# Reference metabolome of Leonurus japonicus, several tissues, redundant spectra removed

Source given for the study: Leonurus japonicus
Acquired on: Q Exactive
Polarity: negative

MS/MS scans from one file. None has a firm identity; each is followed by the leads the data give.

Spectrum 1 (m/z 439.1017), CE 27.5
59.0138	379	C2H3O2-
71.0138	223	C3H3O2-
83.0503	234	C5H7O-
99.0090	999	C4H3O3-
101.0238	183	C4H5O3-
139.0401	574	C7H7O3-
149.0612	349	C9H9O2-
159.0304	223	C6H7O5-
165.0557	282	C9H9O3-
168.1693	141
177.0558	775	C10H9O3-
183.0663	988	C9H11O4-
Assignment: Tentative composition C17H24ClO11-.

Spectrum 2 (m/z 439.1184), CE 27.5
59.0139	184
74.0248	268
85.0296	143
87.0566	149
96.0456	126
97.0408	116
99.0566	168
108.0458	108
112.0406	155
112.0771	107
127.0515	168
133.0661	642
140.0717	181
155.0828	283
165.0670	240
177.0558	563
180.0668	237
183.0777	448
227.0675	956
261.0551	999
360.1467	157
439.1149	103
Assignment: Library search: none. Formula candidates: C19H23N2O8S- 0.81. If right, neutral C19H24N2O8S, [M-H]-. If C19H23N2O8S-: fragments: 360.1467 C19H22NO6-, 227.0675 C9H11N2O5-, 183.0777 C8H11N2O3-, 180.0668 C9H10NO3-, 177.0558 C10H9O3-, 165.0670 C8H9N2O2-, 155.0828 C7H11N2O2-, 140.0717 C7H10NO2-, 133.0661 C9H9O-, 127.0515 C5H7N2O2-, 112.0771 C6H10NO-, 112.0406 C5H6NO2-, 108.0458 C6H6NO-, 99.0566 C4H7N2O-, 97.0408 C4H5N2O-, 96.0456 C5H6NO-, 87.0566 C3H7N2O-, 85.0296 C4H5O2-, 74.0248 C2H4NO2-, 59.0139 C2H3O2-.

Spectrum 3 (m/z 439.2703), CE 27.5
277.2174	999	C18H29O2-
278.2209	93
Assignment: Ion C24H39O7-, likely [M-H]- of C24H40O7; structure open.

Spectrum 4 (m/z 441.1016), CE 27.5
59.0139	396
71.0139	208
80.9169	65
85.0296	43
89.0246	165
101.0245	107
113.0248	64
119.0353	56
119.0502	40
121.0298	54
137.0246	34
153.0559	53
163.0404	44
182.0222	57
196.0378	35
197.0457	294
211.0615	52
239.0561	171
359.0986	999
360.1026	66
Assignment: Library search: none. No formula scored well. Low-mass fragments fit 153.0559 C8H9O3-, 119.0353 C4H7O4-, 113.0248 C5H5O3-, 101.0245 C4H5O3-, 89.0246 C3H5O3-, 71.0139 C3H3O2-, 59.0139 C2H3O2-. Commonly read as 89.0246 (lactate), though other structures fit.

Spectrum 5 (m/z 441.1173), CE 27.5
59.0138	620	C2H3O2-
71.0137	174	C3H3O2-
85.0298	207	C4H5O2-
89.0244	368	C3H5O3-
101.0246	190	C4H5O3-
113.0243	173	C5H5O3-
141.1273	109
165.0556	470	C9H9O3-
177.0558	153	C10H9O3-
179.0567	201	C6H11O6-
183.0669	150	C9H11O4-
345.1161	259
359.0620	118
381.0926	178
408.2571	112
441.1157	999	C17H26ClO11- (precursor)
Assignment: Likely 8-O-acetylharpagide, CC(=O)OC1(C)CC(O)C2(O)C=COC(OC3OC(CO)C(O)C(O)C3O)C12 or a close isomer (C17H26O11, [M+Cl]-).

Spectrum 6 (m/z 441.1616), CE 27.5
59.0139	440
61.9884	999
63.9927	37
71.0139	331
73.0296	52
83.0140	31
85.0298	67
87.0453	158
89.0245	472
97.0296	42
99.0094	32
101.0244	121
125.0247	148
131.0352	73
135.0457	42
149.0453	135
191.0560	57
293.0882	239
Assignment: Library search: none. No formula scored well. Low-mass fragments fit 131.0352 C5H7O4-, 125.0247 C6H5O3-, 101.0244 C4H5O3-, 89.0245 C3H5O3-, 87.0453 C4H7O2-, 85.0298 C4H5O2-, 73.0296 C3H5O2-, 71.0139 C3H3O2-, 59.0139 C2H3O2-. Commonly read as 89.0245 (lactate), though other structures fit.

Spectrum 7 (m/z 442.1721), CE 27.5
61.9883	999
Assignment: Tentative composition C20H28NO10-.

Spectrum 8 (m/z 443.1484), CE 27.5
59.0139	999	C2H3O2-
61.9884	276
71.0139	322	C3H3O2-
73.0295	383	C3H5O2-
83.0141	97	C4H3O2-
85.0296	192	C4H5O2-
89.0245	311	C3H5O3-
99.0448	38
101.0245	331	C4H5O3-
107.0503	98	C7H7O-
113.0247	141	C5H5O3-
119.0350	96	C4H7O4-
135.0816	39
161.0457	71	C6H9O5-
161.0606	42	C10H9O2-
187.1130	138	C13H15O-
191.0197	43	C6H7O7-
219.1389	39
227.1080	248	C15H15O2-
245.1188	227	C15H17O3-
263.1291	116	C15H19O4-
327.2158	89
Assignment: Tentative composition C21H28ClO8-.

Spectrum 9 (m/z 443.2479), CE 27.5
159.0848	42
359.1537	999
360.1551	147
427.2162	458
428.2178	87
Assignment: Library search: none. Formula candidates: C23H39O6S- 0.69. If right, neutral C23H40O6S, [M-H]-. If C23H39O6S-: fragment formulas: 427.2162 C22H35O6S-, 359.1537 C17H27O6S-, 159.0848 C8H15OS-.

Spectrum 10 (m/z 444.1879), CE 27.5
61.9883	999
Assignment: Tentative composition C20H30NO10-.

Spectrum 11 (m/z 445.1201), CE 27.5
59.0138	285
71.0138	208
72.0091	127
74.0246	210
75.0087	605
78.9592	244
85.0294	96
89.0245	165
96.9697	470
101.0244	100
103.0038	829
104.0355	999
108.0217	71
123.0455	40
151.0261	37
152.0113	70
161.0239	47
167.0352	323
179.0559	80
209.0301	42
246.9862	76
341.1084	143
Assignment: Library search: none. No formula scored well. Low-mass fragments fit 104.0355 C3H6NO3-, 103.0038 C3H3O4-, 101.0244 C4H5O3-, 89.0245 C3H5O3-, 85.0294 C4H5O2-, 75.0087 C2H3O3-, 74.0246 C2H4NO2-, 72.0091 C2H2NO2-, 71.0138 C3H3O2-, 59.0138 C2H3O2-. Commonly read as 89.0245 (lactate), 74.0246 (glycinate), though other structures fit.

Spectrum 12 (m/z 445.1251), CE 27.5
59.0139	77	C2H3O2-
71.0140	47	C3H3O2-
85.0294	54	C4H5O2-
115.0038	44	C4H3O4-
132.0458	76	C8H6NO-
133.0145	33
133.0536	79
134.0613	150	C8H8NO-
160.0406	82	C9H6NO2-
161.0484	329	C9H7NO2-•
162.0562	410	C9H8NO2-
193.0382	130	C9H7NO4-•
257.0933	47	C14H13N2O3-
269.0928	46	C15H13N2O3-
285.1246	308	C16H17N2O3-
311.1040	44	C17H15N2O4-
329.1145	999	C17H17N2O5-
330.1182	94
Assignment: Tentative composition C21H21N2O9-.
Candidates for C21H22N2O9 [M-H]-, with the chance of each: CN=C(N)c1ccc(OC(=O)c2ccc(CC(C)C(=O)OC(CC(=O)O)C(=O)O)o2)cc1 (19%) | something else (81%)

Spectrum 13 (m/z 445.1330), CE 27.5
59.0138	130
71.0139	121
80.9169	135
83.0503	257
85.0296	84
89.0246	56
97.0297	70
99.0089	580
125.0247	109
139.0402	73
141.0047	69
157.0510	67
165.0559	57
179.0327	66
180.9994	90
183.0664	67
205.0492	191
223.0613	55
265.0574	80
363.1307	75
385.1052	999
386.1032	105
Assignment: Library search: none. No formula scored well. Low-mass fragments fit 157.0510 C7H9O4-, 139.0402 C7H7O3-, 125.0247 C6H5O3-, 99.0089 C4H3O3-, 97.0297 C5H5O2-, 89.0246 C3H5O3-, 85.0296 C4H5O2-, 83.0503 C5H7O-, 71.0139 C3H3O2-, 59.0138 C2H3O2-.

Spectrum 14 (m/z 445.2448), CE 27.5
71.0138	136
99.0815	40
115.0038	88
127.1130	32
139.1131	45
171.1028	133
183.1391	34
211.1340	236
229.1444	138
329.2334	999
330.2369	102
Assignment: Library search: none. Formula candidates: C22H37O9- 0.90. If C22H37O9-: peaks explained: 329.2334 C18H33O5-, 229.1444 C12H21O4-, 211.1340 C12H19O3-, 171.1028 C9H15O3-, 139.1131 C9H15O-, 115.0038 C4H3O4-, 99.0815 C6H11O-, 71.0138 C3H3O2-.

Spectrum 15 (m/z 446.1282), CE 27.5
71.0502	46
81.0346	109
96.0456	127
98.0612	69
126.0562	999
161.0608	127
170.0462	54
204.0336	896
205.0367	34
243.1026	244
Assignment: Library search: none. Formula candidates: C22H24NO7S- 0.89. If right, neutral C22H25NO7S, [M-H]-. If C22H24NO7S-: fragments: 243.1026 C15H15O3-, 204.0336 C7H10NO4S-, 170.0462 C7H8NO4-, 161.0608 C10H9O2-, 126.0562 C6H8NO2-, 98.0612 C5H8NO-, 96.0456 C5H6NO-, 81.0346 C5H5O-, 71.0502 C4H7O-.

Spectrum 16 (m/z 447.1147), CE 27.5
59.0138	558	C2H3O2-
71.0139	71	C3H3O2-
73.0294	29
82.9543	44
85.0296	57	C4H5O2-
99.0089	35
101.0244	31
108.0218	537	C6H4O2-•
109.0299	169	C6H5O2-
152.0117	914	C7H4O4-•
153.0164	47
163.0399	32
447.1146	999	C18H23O13- (precursor)
Assignment: Tentatively O=C(O)c1cc(OC2OC(CO)C(O)C(O)C2OC2OCC(O)(CO)C2O)ccc1O or a related isomer (C18H24O13, [M-H]-). Likely class: Organooxygen compounds.
Candidates for C18H24O13 [M-H]-, with the chance of each: O=C(O)c1cc(OC2OC(CO)C(O)C(O)C2OC2OCC(O)(CO)C2O)ccc1O (64%) | something else (36%)

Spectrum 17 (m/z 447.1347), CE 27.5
62.9641	13
78.9591	388	O3P-
96.9698	30	H2O4P-
149.0011	195	C4H6O4P-
158.9255	19
179.0120	24	C5H8O5P-
205.1594	14
431.1028	22	C18H25O8P2- (loss of CH4)
447.1347	999	C19H29O8P2- (precursor)
Assignment: Tentative composition C19H29O8P2-.
Candidates for C19H30O8P2 [M-H]-, with the chance of each: CC(C)(C)c1ccc(OP2(=O)OCC3(COP(=O)(O)OC3)CO2)c(C(C)(C)C)c1 (47%) | something else (53%)

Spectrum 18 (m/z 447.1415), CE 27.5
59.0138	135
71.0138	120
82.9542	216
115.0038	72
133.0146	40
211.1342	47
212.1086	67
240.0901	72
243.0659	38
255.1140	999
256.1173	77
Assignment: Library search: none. Formula candidates: C21H23N2O9- 0.57. If right, neutral C21H24N2O9, [M-H]-. If C21H23N2O9-: fragment formulas: 255.1140 C15H15N2O2-, 212.1086 C14H14NO-, 133.0146 C4H5O5-, 115.0038 C4H3O4-, 71.0138 C3H3O2-, 59.0138 C2H3O2-.

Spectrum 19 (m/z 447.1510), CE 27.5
57.0345	36
59.0139	67	C2H3O2-
101.0245	999	C4H5O3-
105.0194	72	C3H5O4-
Assignment: Tentative composition C19H27O12-. Likely class: Prenol lipids.

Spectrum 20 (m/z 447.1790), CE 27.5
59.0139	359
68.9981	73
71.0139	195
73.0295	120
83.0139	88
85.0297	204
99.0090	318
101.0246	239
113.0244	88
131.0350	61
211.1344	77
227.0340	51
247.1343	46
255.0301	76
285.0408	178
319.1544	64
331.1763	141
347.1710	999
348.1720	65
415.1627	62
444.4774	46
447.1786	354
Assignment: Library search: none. No formula scored well. Low-mass fragments fit 131.0350 C5H7O4-, 113.0244 C5H5O3-, 101.0246 C4H5O3-, 99.0090 C4H3O3-, 85.0297 C4H5O2-, 83.0139 C4H3O2-, 73.0295 C3H5O2-, 71.0139 C3H3O2-, 59.0139 C2H3O2-.

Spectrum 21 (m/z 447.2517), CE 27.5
78.9590	52	O3P-
110.9854	37
185.0222	31
279.2330	999	C18H31O2-
280.2362	57
447.2516	45	C22H40O7P- (precursor)
Assignment: Tentatively CCCCCC=CCC=CCCCCCCCC(=O)OCC(O)COP(=O)(O)OC or a related isomer (C22H41O7P, [M-H]-).
Candidates for C22H41O7P [M-H]-, with the chance of each: CCCCCC=CCC=CCCCCCCCC(=O)OCC(O)COP(=O)(O)OC (56%) | CCCCCC=CCC=CCCCCCCCC(=O)OC(CO)COP(=O)(O)OC (in silico) (6%) | something else (38%)

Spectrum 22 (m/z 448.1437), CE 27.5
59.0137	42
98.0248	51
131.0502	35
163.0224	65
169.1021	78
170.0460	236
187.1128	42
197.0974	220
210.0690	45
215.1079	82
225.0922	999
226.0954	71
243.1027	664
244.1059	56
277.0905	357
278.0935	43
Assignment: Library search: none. No formula scored well. Low-mass fragments fit 169.1021 C13H13-, 98.0248 C4H4NO2-.
